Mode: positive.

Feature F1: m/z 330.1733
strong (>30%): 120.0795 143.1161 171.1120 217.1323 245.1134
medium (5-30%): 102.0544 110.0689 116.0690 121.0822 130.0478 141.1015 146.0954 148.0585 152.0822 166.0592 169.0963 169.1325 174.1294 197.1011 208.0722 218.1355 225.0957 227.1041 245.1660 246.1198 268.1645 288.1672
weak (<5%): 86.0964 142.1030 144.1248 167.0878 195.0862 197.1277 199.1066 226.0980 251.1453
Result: Low-mass fragments fit 116.0690 C5H10NO2+, 102.0544 C4H8NO2+. No confident formula. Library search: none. Elutes at 3.7 min.

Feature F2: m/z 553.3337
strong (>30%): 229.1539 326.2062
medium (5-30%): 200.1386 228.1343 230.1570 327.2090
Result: Tentatively CCC(C)C(NC(=O)C(N)CC(N)=O)C(=O)N1CCCC1C(=O)N1CCCC1C(=O)NC(CC(C)C)C(=O)O or a related isomer (C26H44N6O7, [M+H]+). Likely class: Polypeptides. Estimated probability 0.52. Elutes at 3.8 min.
Peak formulas, by exact mass: m/z 200.1386 C9H18N3O2+; m/z 229.1539 C11H21N2O3+; m/z 326.2062 C16H28N3O4+
Candidates for C26H44N6O7 [M+H]+, with the chance of each: CCC(C)C(NC(=O)C(N)CC(N)=O)C(=O)N1CCCC1C(=O)N1CCCC1C(=O)NC(CC(C)C)C(=O)O (30%); CCC(C)C(NC(=O)C1CCCN1C(=O)C1CCCN1C(=O)C(NC(=O)C(N)CC(N)=O)C(C)CC)C(=O)O (in silico) (10%); something else (60%)

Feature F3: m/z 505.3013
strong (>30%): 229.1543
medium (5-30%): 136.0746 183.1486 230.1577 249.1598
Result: Tentatively CCC(C)C(NC(=O)C1CCCN1C(=O)C(NC(=O)C(N)Cc1ccc(O)cc1)C(C)CC)C(=O)O or a related isomer (C26H40N4O6, [M+H]+). Likely class: Polypeptides. Estimated probability 0.53. Elutes at 4.0 min.
Peak formulas, by exact mass: m/z 136.0746 C8H10NO+; m/z 183.1486 C10H19N2O+; m/z 229.1543 C11H21N2O3+; m/z 249.1598 C14H21N2O2+
Candidates for C26H40N4O6 [M+H]+, with the chance of each: CCC(C)C(NC(=O)C1CCCN1C(=O)C(NC(=O)C(N)Cc1ccc(O)cc1)C(C)CC)C(=O)O (38%); CCC(C)C(NC(=O)C1CCCN1C(=O)C(CC(C)C)NC(=O)C(N)Cc1ccc(O)cc1)C(=O)O (in silico) (3%); CCC(C)C(NC(=O)C(N)Cc1ccc(O)cc1)C(=O)N1CCCC1C(=O)NC(CC(C)C)C(=O)O (in silico) (3%); something else (56%)

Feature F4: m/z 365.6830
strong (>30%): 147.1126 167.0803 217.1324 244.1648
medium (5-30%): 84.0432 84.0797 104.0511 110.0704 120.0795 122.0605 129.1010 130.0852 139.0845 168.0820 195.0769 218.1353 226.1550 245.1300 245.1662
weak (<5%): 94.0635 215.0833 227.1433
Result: Low-mass fragments fit 122.0605 C7H8NO+, 84.0797 C5H10N+. No confident formula. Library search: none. Elutes at 4.0 min.

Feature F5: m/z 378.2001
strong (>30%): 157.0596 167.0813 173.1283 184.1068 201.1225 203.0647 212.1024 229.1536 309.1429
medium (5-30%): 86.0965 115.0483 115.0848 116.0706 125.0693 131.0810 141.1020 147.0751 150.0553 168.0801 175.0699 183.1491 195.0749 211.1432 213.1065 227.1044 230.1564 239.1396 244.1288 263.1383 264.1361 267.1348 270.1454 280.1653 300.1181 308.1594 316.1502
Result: Tentative composition C19H28N3O5+. A better scan would help confirm this. Estimated probability 0.72. Elutes at 3.8 min.
Peak formulas, by exact mass: m/z 86.0965 C5H12N+; m/z 115.0483 C4H7N2O2+; m/z 115.0848 C5H11N2O+; m/z 116.0706 C5H10NO2+; m/z 125.0693 C6H9N2O+; m/z 131.0810 C5H11N2O2+; m/z 141.1020 C7H13N2O+; m/z 147.0751 C5H11N2O3+; m/z 150.0553 C8H8NO2+; m/z 157.0596 C6H9N2O3+; m/z 167.0813 C8H11N2O2+; m/z 168.0801 C12H10N+; m/z 173.1283 C8H17N2O2+; m/z 175.0699 C6H11N2O4+; m/z 183.1491 C10H19N2O+; m/z 184.1068 C8H14N3O2+; m/z 195.0749 C9H11N2O3+; m/z 201.1225 C9H17N2O3+; m/z 203.0647 C7H11N2O5+; m/z 211.1432 C11H19N2O2+; m/z 212.1024 C9H14N3O3+; m/z 227.1044 C15H15O2+; m/z 229.1536 C11H21N2O3+; m/z 239.1396 C12H19N2O3+; m/z 244.1288 C10H18N3O4+; m/z 263.1383 C14H19N2O3+; m/z 264.1361 C18H18NO+; m/z 280.1653 C14H22N3O3+ (loss of C5H6O2); m/z 308.1594 C15H22N3O4+ (loss of C4H6O); m/z 309.1429 C15H21N2O5+ (loss of C4H7N); m/z 316.1502 C18H22NO4+ (loss of CH6N2O)

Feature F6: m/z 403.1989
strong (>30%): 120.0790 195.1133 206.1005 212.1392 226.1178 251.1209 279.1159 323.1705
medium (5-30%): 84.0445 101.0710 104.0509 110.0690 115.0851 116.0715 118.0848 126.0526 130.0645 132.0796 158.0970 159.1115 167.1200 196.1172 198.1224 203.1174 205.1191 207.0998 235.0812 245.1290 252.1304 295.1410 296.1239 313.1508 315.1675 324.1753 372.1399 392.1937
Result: Low-mass fragments fit 130.0645 C9H8N+, 118.0848 C5H12NO2+, 115.0851 C5H11N2O+, 101.0710 C4H9N2O+, 84.0445 C4H6NO+. No confident formula. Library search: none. Elutes at 3.7 min.

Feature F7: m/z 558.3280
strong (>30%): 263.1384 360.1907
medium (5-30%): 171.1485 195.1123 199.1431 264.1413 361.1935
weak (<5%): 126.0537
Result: [M+H]+ of C29H43N5O6; probably CC(C)C(N)C(=O)NC(C(=O)N1CCCC1C(=O)N1CCCC1C(=O)NC(Cc1ccccc1)C(=O)O)C(C)C or a near isomer. Likely class: Polypeptides. Estimated probability 0.79. Elutes at 4.1 min.
Peak formulas, by exact mass: m/z 126.0537 C6H8NO2+; m/z 171.1485 C9H19N2O+; m/z 195.1123 C10H15N2O2+; m/z 199.1431 C10H19N2O2+; m/z 263.1384 C14H19N2O3+; m/z 360.1907 C19H26N3O4+
Candidates for C29H43N5O6 [M+H]+, with the chance of each: CC(C)C(N)C(=O)NC(C(=O)N1CCCC1C(=O)N1CCCC1C(=O)NC(Cc1ccccc1)C(=O)O)C(C)C (79%); something else (21%)

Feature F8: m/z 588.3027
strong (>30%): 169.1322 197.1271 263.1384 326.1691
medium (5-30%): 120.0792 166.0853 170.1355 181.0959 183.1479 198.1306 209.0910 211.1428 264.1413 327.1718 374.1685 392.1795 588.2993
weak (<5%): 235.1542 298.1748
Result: [M+H]+ of C29H41N5O8; probably CC(C)C(NC(=O)C1CCCN1)C(=O)NC(CCC(=O)O)C(=O)N1CCCC1C(=O)NC(Cc1ccccc1)C(=O)O or a near isomer. Likely class: Polypeptides. Estimated probability 0.79. Elutes at 3.7 min.
Peak formulas, by exact mass: m/z 120.0792 C8H10N+; m/z 166.0853 C9H12NO2+; m/z 169.1322 C9H17N2O+; m/z 181.0959 C9H13N2O2+; m/z 183.1479 C10H19N2O+; m/z 197.1271 C10H17N2O2+; m/z 209.0910 C10H13N2O3+; m/z 211.1428 C11H19N2O2+; m/z 263.1384 C14H19N2O3+; m/z 298.1748 C14H24N3O4+; m/z 326.1691 C15H24N3O5+; m/z 374.1685 C19H24N3O5+; m/z 392.1795 C19H26N3O6+; m/z 588.2993 C29H42N5O8+ (precursor)
Candidates for C29H41N5O8 [M+H]+, with the chance of each: CC(C)C(NC(=O)C1CCCN1)C(=O)NC(CCC(=O)O)C(=O)N1CCCC1C(=O)NC(Cc1ccccc1)C(=O)O (79%); something else (21%)

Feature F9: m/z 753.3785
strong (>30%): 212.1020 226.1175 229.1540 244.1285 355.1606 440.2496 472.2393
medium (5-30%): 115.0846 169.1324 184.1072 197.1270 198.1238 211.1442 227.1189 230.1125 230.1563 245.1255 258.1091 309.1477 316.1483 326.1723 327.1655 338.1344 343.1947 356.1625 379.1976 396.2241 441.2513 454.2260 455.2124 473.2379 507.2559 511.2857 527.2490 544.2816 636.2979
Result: C33H53N8O12+; most likely C33H52N8O12 as [M+H]+. No structure assigned. Estimated probability 0.79. Elutes at 3.9 min.
Peak formulas, by exact mass: m/z 169.1324 C9H17N2O+; m/z 184.1072 C8H14N3O2+; m/z 197.1270 C10H17N2O2+; m/z 211.1442 C11H19N2O2+; m/z 212.1020 C9H14N3O3+; m/z 226.1175 C10H16N3O3+; m/z 229.1540 C11H21N2O3+

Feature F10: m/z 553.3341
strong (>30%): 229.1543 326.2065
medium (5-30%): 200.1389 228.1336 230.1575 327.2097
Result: Tentatively CCC(C)C(NC(=O)C(N)CC(N)=O)C(=O)N1CCCC1C(=O)N1CCCC1C(=O)NC(CC(C)C)C(=O)O or a related isomer (C26H44N6O7, [M+H]+). Estimated probability 0.52. Elutes at 3.8 min.
Peak formulas, by exact mass: m/z 200.1389 C9H18N3O2+; m/z 228.1336 C10H18N3O3+; m/z 229.1543 C11H21N2O3+; m/z 326.2065 C16H28N3O4+
Candidates for C26H44N6O7 [M+H]+, with the chance of each: CCC(C)C(NC(=O)C(N)CC(N)=O)C(=O)N1CCCC1C(=O)N1CCCC1C(=O)NC(CC(C)C)C(=O)O (30%); CCC(C)C(NC(=O)C1CCCN1C(=O)C1CCCN1C(=O)C(NC(=O)C(N)CC(N)=O)C(C)CC)C(=O)O (in silico) (10%); something else (60%)

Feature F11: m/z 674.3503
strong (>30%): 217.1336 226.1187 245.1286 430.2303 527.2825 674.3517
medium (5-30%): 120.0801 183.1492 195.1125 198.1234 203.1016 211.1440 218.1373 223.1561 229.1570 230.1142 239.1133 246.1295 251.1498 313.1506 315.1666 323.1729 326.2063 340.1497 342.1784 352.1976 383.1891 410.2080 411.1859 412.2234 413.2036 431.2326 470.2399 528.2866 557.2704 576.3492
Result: [M+H]+ of C32H47N7O9; probably CC(C)C(NC(=O)C(CO)NC(=O)C(CCC(N)=O)NC(=O)C1CCCN1C(=O)C1CCCN1C(=O)C(N)Cc1ccccc1)C(=O)O or a near isomer. Estimated probability 0.72. Elutes at 3.8 min.
Peak formulas, by exact mass: m/z 120.0801 C8H10N+; m/z 183.1492 C10H19N2O+; m/z 195.1125 C10H15N2O2+; m/z 198.1234 C9H16N3O2+; m/z 211.1440 C11H19N2O2+; m/z 217.1336 C13H17N2O+; m/z 229.1570 C16H21O+; m/z 245.1286 C14H17N2O2+; m/z 323.1729 C20H23N2O2+; m/z 576.3492 C28H46N7O6+ (loss of C4H2O3); m/z 674.3517 C32H48N7O9+ (precursor)
Candidates for C32H47N7O9 [M+H]+, with the chance of each: CC(C)C(NC(=O)C(CO)NC(=O)C(CCC(N)=O)NC(=O)C1CCCN1C(=O)C1CCCN1C(=O)C(N)Cc1ccccc1)C(=O)O (72%); something else (28%)

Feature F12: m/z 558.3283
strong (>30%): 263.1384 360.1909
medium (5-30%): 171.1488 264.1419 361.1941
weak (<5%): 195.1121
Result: [M+H]+ of C29H43N5O6; probably CC(C)C(N)C(=O)NC(C(=O)N1CCCC1C(=O)N1CCCC1C(=O)NC(Cc1ccccc1)C(=O)O)C(C)C or a near isomer. Likely class: Polypeptides. Estimated probability 0.78. Elutes at 4.0 min.
Peak formulas, by exact mass: m/z 171.1488 C9H19N2O+; m/z 195.1121 C10H15N2O2+; m/z 263.1384 C14H19N2O3+; m/z 360.1909 C19H26N3O4+
Candidates for C29H43N5O6 [M+H]+, with the chance of each: CC(C)C(N)C(=O)NC(C(=O)N1CCCC1C(=O)N1CCCC1C(=O)NC(Cc1ccccc1)C(=O)O)C(C)C (78%); something else (22%)

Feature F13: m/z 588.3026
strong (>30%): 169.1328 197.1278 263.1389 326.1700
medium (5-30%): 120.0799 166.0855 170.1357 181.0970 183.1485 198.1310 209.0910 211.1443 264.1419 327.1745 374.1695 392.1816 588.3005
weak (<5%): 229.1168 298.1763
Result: [M+H]+ of C29H41N5O8; probably CC(C)C(NC(=O)C1CCCN1)C(=O)NC(CCC(=O)O)C(=O)N1CCCC1C(=O)NC(Cc1ccccc1)C(=O)O or a near isomer. Likely class: Polypeptides. Estimated probability 0.79. Elutes at 3.8 min.
Peak formulas, by exact mass: m/z 120.0799 C8H10N+; m/z 166.0855 C9H12NO2+; m/z 169.1328 C9H17N2O+; m/z 181.0970 C9H13N2O2+; m/z 183.1485 C10H19N2O+; m/z 197.1278 C10H17N2O2+; m/z 209.0910 C10H13N2O3+; m/z 211.1443 C11H19N2O2+; m/z 229.1168 C10H17N2O4+; m/z 263.1389 C14H19N2O3+; m/z 326.1700 C15H24N3O5+; m/z 374.1695 C19H24N3O5+; m/z 588.3005 C29H42N5O8+ (precursor)
Candidates for C29H41N5O8 [M+H]+, with the chance of each: CC(C)C(NC(=O)C1CCCN1)C(=O)NC(CCC(=O)O)C(=O)N1CCCC1C(=O)NC(Cc1ccccc1)C(=O)O (79%); something else (21%)

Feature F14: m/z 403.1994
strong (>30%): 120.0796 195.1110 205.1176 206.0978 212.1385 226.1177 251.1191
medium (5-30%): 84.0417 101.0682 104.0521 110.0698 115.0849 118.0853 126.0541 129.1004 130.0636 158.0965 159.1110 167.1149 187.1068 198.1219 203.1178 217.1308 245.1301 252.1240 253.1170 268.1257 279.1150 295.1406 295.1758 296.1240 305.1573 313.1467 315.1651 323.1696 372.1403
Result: Low-mass fragments fit 158.0965 C11H12N+, 118.0853 C5H12NO2+, 115.0849 C5H11N2O+. No confident formula. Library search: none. Elutes at 3.7 min.

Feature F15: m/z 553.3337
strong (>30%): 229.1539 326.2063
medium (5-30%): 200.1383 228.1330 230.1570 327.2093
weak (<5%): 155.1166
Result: Tentatively CCC(C)C(NC(=O)C(N)CC(N)=O)C(=O)N1CCCC1C(=O)N1CCCC1C(=O)NC(CC(C)C)C(=O)O or a related isomer (C26H44N6O7, [M+H]+). Likely class: Polypeptides. Estimated probability 0.52. Elutes at 3.8 min.
Peak formulas, by exact mass: m/z 155.1166 C8H15N2O+; m/z 200.1383 C9H18N3O2+; m/z 228.1330 C10H18N3O3+; m/z 229.1539 C11H21N2O3+; m/z 326.2063 C16H28N3O4+
Candidates for C26H44N6O7 [M+H]+, with the chance of each: CCC(C)C(NC(=O)C(N)CC(N)=O)C(=O)N1CCCC1C(=O)N1CCCC1C(=O)NC(CC(C)C)C(=O)O (30%); CCC(C)C(NC(=O)C1CCCN1C(=O)C1CCCN1C(=O)C(NC(=O)C(N)CC(N)=O)C(C)CC)C(=O)O (in silico) (10%); something else (60%)

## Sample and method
Source: Staphylococcus aureus
Mass spectrometer: impact
Study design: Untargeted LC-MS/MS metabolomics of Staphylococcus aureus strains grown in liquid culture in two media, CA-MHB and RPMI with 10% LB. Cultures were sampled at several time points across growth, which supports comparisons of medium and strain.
Run details: method: positive polarity, MS2; medium: CA-MHB; strain: LAC; time: 3.5 h
Study: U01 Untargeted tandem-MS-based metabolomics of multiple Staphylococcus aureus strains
